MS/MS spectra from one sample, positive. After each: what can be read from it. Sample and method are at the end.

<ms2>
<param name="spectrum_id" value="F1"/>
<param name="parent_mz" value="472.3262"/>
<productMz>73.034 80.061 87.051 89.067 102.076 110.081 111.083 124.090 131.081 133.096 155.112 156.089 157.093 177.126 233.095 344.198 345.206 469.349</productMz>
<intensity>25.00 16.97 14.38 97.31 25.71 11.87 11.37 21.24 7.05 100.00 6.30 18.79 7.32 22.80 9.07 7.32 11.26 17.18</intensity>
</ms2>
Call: Fragments with one fitting formula: 133.096 C5H13N2O2+, 131.081 C5H11N2O2+. Retention 256 s.

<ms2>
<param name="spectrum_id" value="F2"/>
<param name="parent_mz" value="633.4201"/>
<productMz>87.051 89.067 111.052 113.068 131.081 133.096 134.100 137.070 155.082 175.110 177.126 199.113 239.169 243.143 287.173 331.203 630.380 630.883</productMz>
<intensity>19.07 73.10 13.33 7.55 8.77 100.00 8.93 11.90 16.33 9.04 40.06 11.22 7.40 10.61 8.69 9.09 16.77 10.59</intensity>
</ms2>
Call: Fragments with one fitting formula: 133.096 C5H13N2O2+, 131.081 C5H11N2O2+. Retention 256 s.

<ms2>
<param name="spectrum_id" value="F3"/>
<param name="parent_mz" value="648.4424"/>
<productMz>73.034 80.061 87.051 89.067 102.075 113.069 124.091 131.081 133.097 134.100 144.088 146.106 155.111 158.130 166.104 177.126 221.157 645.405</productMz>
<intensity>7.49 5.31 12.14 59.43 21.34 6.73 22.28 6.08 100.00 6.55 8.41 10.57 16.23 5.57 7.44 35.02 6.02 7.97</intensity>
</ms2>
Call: Fragments with one fitting formula: 133.097 C5H13N2O2+, 131.081 C5H11N2O2+. Retention 269 s.

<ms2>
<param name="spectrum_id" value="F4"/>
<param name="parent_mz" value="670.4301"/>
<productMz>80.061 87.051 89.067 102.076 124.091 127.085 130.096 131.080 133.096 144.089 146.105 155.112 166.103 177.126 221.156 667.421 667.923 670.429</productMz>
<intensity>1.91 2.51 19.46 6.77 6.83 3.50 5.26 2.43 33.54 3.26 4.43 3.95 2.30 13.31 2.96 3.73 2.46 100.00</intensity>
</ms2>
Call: Fragments with one fitting formula: 133.096 C5H13N2O2+, 130.096 C5H12N3O+. Retention 269 s.

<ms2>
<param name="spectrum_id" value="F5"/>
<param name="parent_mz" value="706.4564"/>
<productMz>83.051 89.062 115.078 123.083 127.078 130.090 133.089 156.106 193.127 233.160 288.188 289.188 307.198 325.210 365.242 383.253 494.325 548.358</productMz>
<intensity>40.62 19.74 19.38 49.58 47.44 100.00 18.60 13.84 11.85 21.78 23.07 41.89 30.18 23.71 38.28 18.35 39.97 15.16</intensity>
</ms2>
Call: Fragments with one fitting formula: 89.062 C4H9O2+. Often a marker: 89.062 (polyethylene glycol unit); isomers are possible. Retention 271 s.

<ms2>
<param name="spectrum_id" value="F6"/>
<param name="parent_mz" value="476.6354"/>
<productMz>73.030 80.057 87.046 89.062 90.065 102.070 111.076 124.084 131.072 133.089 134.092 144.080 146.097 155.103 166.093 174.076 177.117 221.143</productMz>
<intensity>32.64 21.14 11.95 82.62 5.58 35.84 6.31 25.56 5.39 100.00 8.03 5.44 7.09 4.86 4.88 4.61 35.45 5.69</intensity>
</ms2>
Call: Fragments with one fitting formula: 89.062 C4H9O2+, 87.046 C4H7O2+, 73.030 C3H5O2+. Often a marker: 89.062 (polyethylene glycol unit); isomers are possible. Retention 272 s.

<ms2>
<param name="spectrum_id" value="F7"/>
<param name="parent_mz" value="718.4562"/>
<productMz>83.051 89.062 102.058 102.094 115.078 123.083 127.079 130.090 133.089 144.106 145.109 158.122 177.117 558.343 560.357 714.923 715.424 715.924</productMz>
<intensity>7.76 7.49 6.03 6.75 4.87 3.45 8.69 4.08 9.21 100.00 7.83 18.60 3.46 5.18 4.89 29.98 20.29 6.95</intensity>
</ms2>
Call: Fragments with one fitting formula: 102.094 C5H12NO+, 89.062 C4H9O2+. Retention 272 s.

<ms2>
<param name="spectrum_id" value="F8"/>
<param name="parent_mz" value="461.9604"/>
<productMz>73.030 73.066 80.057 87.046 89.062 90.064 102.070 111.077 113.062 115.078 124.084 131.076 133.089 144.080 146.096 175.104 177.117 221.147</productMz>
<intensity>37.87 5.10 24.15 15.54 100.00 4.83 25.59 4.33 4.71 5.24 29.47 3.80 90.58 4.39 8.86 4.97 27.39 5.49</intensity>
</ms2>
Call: Fragments with one fitting formula: 115.078 C6H11O2+, 89.062 C4H9O2+, 87.046 C4H7O2+, 73.030 C3H5O2+. Often a marker: 89.062 (polyethylene glycol unit); isomers are possible. Retention 272 s.

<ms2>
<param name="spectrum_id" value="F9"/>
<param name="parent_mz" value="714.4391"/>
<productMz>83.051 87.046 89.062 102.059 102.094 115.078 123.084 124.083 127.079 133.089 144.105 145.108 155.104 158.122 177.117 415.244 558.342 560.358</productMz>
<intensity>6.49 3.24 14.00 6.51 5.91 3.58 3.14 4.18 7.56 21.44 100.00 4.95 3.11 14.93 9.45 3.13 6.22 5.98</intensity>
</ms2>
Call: Fragments with one fitting formula: 102.094 C5H12NO+, 89.062 C4H9O2+, 83.051 C5H7O+. Retention 272 s.

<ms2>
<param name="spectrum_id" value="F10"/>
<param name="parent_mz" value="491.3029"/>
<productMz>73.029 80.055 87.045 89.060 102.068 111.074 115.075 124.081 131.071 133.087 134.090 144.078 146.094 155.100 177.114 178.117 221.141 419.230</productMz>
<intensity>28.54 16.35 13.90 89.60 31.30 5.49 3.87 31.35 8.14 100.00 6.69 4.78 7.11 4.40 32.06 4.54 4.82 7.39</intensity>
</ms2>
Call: Fragments with one fitting formula: 89.060 C4H9O2+, 87.045 C4H7O2+, 73.029 C3H5O2+. Often a marker: 89.060 (polyethylene glycol unit); isomers are possible. Retention 273 s.

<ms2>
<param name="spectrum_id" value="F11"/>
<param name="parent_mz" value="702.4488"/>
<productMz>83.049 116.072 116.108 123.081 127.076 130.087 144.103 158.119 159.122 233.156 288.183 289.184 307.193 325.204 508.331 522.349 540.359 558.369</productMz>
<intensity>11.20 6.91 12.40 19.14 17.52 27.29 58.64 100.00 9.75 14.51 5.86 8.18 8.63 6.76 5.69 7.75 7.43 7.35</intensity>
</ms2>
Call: Fragments with one fitting formula: 116.072 C5H10NO2+. Tentative formulas, best first: C36H64NO12+ (score 0.14, explains 96%). Retention 274 s.

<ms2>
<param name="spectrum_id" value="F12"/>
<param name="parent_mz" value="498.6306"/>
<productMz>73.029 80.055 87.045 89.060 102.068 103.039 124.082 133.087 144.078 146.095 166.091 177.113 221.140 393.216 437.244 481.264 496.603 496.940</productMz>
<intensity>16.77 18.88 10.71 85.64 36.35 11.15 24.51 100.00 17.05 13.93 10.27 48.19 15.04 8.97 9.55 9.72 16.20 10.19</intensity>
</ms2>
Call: Fragments with one fitting formula: 103.039 C4H7O3+, 89.060 C4H9O2+, 87.045 C4H7O2+, 73.029 C3H5O2+. Often a marker: 89.060 (polyethylene glycol unit); isomers are possible. Retention 274 s.

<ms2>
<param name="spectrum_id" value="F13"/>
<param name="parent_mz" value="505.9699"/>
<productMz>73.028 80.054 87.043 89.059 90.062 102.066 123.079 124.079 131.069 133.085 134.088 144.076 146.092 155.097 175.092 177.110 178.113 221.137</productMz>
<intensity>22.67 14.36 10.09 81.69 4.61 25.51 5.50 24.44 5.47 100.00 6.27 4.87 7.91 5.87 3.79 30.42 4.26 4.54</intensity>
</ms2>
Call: Fragments with one fitting formula: 89.059 C4H9O2+, 87.043 C4H7O2+, 73.028 C3H5O2+. Often a marker: 89.059 (polyethylene glycol unit); isomers are possible. Retention 275 s.

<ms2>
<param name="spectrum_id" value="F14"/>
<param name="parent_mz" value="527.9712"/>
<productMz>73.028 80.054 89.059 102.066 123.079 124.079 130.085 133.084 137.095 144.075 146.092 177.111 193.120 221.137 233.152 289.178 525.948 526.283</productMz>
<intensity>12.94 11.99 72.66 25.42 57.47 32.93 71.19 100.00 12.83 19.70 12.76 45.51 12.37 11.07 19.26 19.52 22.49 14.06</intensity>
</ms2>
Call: Fragments with one fitting formula: 89.059 C4H9O2+, 73.028 C3H5O2+. Often a marker: 89.059 (polyethylene glycol unit); isomers are possible. Retention 275 s.

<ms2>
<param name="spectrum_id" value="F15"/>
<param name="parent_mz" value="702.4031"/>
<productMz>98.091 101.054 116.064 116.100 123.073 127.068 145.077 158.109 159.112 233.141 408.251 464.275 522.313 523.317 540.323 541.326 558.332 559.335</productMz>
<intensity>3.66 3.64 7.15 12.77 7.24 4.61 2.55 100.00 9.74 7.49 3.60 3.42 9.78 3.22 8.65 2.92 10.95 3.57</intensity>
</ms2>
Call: No annotation. Retention 283 s.

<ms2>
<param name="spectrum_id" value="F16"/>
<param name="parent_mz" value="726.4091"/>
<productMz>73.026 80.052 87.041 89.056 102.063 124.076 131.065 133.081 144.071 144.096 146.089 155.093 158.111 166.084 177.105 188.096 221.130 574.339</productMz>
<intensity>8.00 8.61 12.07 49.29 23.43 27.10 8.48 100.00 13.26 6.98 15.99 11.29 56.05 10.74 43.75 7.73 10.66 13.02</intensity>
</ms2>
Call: Ion formula probably C35H61NNaO13+. This ion alone may not settle the call. Some main peaks are unassigned, so the spectrum may be mixed. Retention 286 s.

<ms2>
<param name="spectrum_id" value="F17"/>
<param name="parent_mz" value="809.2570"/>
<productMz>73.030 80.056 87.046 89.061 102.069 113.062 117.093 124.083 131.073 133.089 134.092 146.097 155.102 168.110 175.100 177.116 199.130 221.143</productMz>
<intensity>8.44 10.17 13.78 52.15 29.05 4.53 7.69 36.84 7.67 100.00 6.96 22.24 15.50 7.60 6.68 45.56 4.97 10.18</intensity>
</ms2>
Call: Fragments with one fitting formula: 89.061 C4H9O2+, 87.046 C4H7O2+, 73.030 C3H5O2+. Often a marker: 89.061 (polyethylene glycol unit); isomers are possible. Retention 297 s.

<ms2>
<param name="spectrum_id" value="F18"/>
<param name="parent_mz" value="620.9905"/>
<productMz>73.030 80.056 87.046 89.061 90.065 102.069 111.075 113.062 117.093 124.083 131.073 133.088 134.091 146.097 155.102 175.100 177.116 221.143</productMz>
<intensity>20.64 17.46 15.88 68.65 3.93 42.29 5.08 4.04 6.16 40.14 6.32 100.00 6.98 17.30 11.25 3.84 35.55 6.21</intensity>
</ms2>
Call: Fragments with one fitting formula: 89.061 C4H9O2+, 87.046 C4H7O2+, 73.030 C3H5O2+. Often a marker: 89.061 (polyethylene glycol unit); isomers are possible. Retention 297 s.

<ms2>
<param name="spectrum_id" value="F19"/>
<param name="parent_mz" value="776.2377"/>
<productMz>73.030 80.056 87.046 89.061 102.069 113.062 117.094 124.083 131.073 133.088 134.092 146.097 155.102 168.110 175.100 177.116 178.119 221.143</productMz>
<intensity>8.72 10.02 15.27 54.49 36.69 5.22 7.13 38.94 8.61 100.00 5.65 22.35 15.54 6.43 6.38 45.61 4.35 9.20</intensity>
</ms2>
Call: Fragments with one fitting formula: 117.094 C6H13O2+, 89.061 C4H9O2+, 87.046 C4H7O2+, 73.030 C3H5O2+. Often a marker: 89.061 (polyethylene glycol unit); isomers are possible. Retention 297 s.

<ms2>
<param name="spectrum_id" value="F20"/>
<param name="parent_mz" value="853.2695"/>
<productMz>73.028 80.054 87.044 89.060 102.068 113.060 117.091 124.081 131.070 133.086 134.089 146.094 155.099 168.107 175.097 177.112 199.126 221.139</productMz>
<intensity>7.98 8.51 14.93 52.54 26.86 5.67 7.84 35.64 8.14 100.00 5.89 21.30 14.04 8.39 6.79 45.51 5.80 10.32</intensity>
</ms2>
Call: Fragments with one fitting formula: 89.060 C4H9O2+, 87.044 C4H7O2+, 73.028 C3H5O2+. Often a marker: 89.060 (polyethylene glycol unit); isomers are possible. Retention 298 s.

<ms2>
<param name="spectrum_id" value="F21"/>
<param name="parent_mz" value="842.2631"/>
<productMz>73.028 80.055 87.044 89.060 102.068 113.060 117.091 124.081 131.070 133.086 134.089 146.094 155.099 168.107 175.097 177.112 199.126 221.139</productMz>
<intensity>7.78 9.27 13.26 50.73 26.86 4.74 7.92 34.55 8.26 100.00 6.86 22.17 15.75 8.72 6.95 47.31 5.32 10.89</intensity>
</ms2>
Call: Fragments with one fitting formula: 89.060 C4H9O2+, 87.044 C4H7O2+, 73.028 C3H5O2+. Often a marker: 89.060 (polyethylene glycol unit); isomers are possible. Retention 298 s.

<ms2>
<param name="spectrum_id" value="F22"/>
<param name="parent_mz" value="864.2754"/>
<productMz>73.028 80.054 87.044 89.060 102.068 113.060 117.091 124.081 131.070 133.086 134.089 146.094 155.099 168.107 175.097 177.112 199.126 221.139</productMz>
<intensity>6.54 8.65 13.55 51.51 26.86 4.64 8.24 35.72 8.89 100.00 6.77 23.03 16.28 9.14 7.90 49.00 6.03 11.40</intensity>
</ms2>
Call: Fragments with one fitting formula: 89.060 C4H9O2+, 87.044 C4H7O2+, 73.028 C3H5O2+. Often a marker: 89.060 (polyethylene glycol unit); isomers are possible. Retention 299 s.

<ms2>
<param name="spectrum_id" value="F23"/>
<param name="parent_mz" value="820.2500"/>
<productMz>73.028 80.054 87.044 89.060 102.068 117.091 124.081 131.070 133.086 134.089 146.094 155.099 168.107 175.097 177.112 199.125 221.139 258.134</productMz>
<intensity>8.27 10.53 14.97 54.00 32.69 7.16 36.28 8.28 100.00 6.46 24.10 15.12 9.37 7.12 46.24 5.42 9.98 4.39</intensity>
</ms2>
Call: Fragments with one fitting formula: 89.060 C4H9O2+, 87.044 C4H7O2+, 73.028 C3H5O2+. Often a marker: 89.060 (polyethylene glycol unit); isomers are possible. Retention 299 s.

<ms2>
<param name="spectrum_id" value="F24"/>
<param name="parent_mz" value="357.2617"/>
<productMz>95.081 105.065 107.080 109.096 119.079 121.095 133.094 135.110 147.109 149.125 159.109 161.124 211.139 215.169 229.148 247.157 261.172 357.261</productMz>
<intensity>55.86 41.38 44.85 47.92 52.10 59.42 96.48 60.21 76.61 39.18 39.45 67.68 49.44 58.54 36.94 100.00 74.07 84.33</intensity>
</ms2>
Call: Fragments with one fitting formula: 107.080 C3H11N2O2+, 105.065 C3H9N2O2+. Retention 304 s.

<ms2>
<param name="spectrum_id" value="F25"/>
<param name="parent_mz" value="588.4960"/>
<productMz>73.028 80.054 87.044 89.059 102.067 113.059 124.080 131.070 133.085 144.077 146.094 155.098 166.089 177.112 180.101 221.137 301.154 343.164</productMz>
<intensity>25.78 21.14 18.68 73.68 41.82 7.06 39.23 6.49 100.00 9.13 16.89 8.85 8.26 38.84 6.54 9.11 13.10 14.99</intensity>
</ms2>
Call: Fragments with one fitting formula: 89.059 C4H9O2+, 87.044 C4H7O2+, 73.028 C3H5O2+. Often a marker: 89.059 (polyethylene glycol unit); isomers are possible. Retention 306 s.

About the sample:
Sample origin: Homo sapiens
MS platform: maXis
Preparation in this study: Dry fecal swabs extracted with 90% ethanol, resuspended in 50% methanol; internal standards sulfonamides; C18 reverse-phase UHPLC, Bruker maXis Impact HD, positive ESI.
Material: feces (swab extract)
Extract: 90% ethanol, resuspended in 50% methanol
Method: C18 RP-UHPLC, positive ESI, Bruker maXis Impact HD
Project: feeding study
